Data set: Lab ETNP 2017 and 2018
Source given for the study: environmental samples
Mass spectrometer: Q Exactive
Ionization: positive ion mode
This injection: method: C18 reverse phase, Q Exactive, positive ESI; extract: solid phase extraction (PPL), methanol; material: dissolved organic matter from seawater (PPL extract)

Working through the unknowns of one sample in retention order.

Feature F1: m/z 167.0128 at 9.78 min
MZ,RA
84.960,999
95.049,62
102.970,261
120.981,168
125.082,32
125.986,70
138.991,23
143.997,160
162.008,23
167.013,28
Reads as inorganic or metal-containing ion.

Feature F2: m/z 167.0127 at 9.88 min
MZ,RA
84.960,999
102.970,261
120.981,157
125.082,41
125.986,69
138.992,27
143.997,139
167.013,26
Reads as inorganic or metal-containing ion.

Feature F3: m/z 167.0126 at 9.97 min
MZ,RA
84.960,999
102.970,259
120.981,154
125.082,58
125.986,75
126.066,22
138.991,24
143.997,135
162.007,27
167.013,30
Reads as inorganic or metal-containing ion.

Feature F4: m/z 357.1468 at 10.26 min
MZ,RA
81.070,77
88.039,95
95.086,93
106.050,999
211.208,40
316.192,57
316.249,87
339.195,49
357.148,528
Low-mass fragments fit 106.050 C3H8NO3+, 95.086 C7H11+, 88.039 C3H6NO2+, 81.070 C6H9+. Ranked ion formulas (unconfirmed): C16H25N2O5S+, score 0.12. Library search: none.

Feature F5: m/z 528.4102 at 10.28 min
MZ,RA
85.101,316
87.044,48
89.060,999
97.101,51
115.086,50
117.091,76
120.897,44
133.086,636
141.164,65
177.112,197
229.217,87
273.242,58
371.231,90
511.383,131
Tentatively CCCCCCCCCCOCCOCCOCCOCCOCCOCCOCCOCCO or a related isomer (C26H54O9, [M+NH4]+). Class: Organooxygen compounds.
Fragment ions: 85.101 C6H13+; 87.044 C4H7O2+; 89.060 C4H9O2+; 97.101 C7H13+; 117.091 C6H13O2+; 133.086 C6H13O3+; 141.164 C10H21+; 177.112 C8H17O4+; 229.217 C14H29O2+; 273.242 C16H33O3+
Candidates for C26H54O9 [M+NH4]+, with the chance of each: CCCCCCCCCCOCCOCCOCCOCCOCCOCCOCCOCCO (69%); other (31%)

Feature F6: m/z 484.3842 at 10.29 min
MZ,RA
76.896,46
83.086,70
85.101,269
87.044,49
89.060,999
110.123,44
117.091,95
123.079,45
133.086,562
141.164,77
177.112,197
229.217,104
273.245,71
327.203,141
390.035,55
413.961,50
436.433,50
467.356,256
Tentatively CCCCCCCCCCOCCOCCOCCOCCOCCOCCOCCO or a related isomer (C24H50O8, [M+NH4]+). Class: Organooxygen compounds.
Fragment ions: 83.086 C6H11+; 85.101 C6H13+; 87.044 C4H7O2+; 89.060 C4H9O2+; 117.091 C6H13O2+; 133.086 C6H13O3+; 141.164 C10H21+; 177.112 C8H17O4+; 229.217 C14H29O2+
Candidates for C24H50O8 [M+NH4]+, with the chance of each: CCCCCCCCCCOCCOCCOCCOCCOCCOCCOCCO (64%); other (36%)

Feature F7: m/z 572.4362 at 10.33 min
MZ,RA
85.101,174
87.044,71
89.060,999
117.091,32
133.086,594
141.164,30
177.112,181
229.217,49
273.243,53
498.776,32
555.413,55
Tentatively CCCCCCCCCCOCCOCCOCCOCCOCCOCCOCCOCCOCCO or a related isomer (C28H58O10, [M+NH4]+). Class: Organooxygen compounds.
Fragment ions: 85.101 C6H13+; 87.044 C4H7O2+; 89.060 C4H9O2+; 133.086 C6H13O3+; 177.112 C8H17O4+; 229.217 C14H29O2+; 273.243 C16H33O3+
Candidates for C28H58O10 [M+NH4]+, with the chance of each: CCCCCCCCCCOCCOCCOCCOCCOCCOCCOCCOCCOCCO (52%); CC(C)CCCCCCCOCCOCCOCCOCCOCCOCCOCCOCCOCCO (4%); other (44%)

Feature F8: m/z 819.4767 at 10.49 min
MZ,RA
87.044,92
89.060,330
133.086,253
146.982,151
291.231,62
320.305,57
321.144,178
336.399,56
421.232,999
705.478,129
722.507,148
Composition C36H78NaO14P2+; not identified further. A better scan would help confirm this.
Fragment ions: 87.044 C4H7O2+; 89.060 C4H9O2+; 133.086 C6H13O3+; 291.231 C19H31O2+; 321.144 C12H27NaO6P+; 421.232 C18H39NaO7P+
